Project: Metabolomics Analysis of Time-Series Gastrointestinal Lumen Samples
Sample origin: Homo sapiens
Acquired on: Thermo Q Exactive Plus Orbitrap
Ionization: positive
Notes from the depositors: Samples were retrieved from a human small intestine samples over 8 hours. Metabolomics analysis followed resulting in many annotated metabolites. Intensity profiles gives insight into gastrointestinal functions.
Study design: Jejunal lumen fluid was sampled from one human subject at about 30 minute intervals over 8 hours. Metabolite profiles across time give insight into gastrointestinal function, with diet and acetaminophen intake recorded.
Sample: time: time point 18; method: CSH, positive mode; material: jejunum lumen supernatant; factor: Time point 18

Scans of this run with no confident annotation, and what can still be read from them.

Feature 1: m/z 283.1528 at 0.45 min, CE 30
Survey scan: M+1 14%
88.112 [0.012], 89.060 [0.041] C4H9O2+, 115.037 [0.056] C3H8NaO3+, 133.086 [0.022] C6H13O3+, 191.106 [0.006] C10H16NaO2+, 265.143 [0.007], 283.152 [1.000] precursor
Annotation: Likely formula C13H24O5 ([M+Na]+, ion C13H24NaO5+). A better scan would help confirm this. Estimated probability 0.91.

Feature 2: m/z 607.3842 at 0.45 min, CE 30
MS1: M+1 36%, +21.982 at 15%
70.065 [0.281] C4H8N+, 116.071 [0.072] C5H10NO2+, 169.134 [0.289] C9H17N2O+, 197.129 [0.571] C10H17N2O2+, 213.124 [1.000] C10H17N2O3+, 296.198 [0.527] C15H26N3O3+, 312.193 [0.042] C15H26N3O4+, 367.271 [0.109], 395.267 [0.389] C20H35N4O4+, 492.320 [0.037], 607.391 [0.101]
Annotation: [M+H]+ of C30H50N6O7; a weak lead is CC(C)C(NC(=O)C1CCCN1)C(=O)NC(C(=O)NC(C(=O)N1CCCC1C(=O)N1CCCC1C(=O)O)C(C)C)C(C)C or something close to it. Likely class: Polypeptides. Estimated probability 0.62.
Structure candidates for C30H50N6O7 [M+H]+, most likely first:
CC(C)C(NC(=O)C1CCCN1)C(=O)NC(C(=O)NC(C(=O)N1CCCC1C(=O)N1CCCC1C(=O)O)C(C)C)C(C)C (62%)
other (38%)

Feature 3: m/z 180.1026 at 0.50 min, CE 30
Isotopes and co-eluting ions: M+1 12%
110.060 [0.161] C6H8NO+, 120.081 [0.022] C8H10N+, 138.092 [0.286] C8H12NO+, 152.071 [0.041] C8H10NO2+, 162.092 [0.018] C10H12NO+, 180.103 [1.000] precursor
Annotation: [M+H]+ of C10H13NO2, probably phenacetin, CCOc1ccc(NC(C)=O)cc1. Estimated probability 0.74.
Structure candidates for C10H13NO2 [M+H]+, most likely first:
phenacetin, CCOc1ccc(NC(C)=O)cc1 (74%)
other (26%)
